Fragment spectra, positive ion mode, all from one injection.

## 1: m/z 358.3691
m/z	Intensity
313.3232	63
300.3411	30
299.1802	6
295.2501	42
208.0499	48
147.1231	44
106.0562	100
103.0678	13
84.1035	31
Tentative composition C22H48NO2+. Eluted at 28.3 min.

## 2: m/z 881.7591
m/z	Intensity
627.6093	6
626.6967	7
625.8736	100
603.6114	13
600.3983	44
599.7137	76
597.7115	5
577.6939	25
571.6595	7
Ion formula C55H102NaO6+; adduct and structure open. This scan alone may not settle the call. Eluted at 28.2 min.

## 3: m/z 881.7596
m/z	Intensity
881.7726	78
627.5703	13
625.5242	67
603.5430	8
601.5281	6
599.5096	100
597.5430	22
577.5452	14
Ion formula C55H102NaO6+; adduct and structure open. This scan alone may not settle the call. Some main peaks are unassigned, so the spectrum may be mixed. Eluted at 28.3 min.

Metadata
Sample origin: Homo sapiens
MS platform: LTQ Orbitrap Velos
Time: 48 h
Material: cells
Strain: HEK293T
Treatment: viral protein NSP5 C145A mutant plasmid
Data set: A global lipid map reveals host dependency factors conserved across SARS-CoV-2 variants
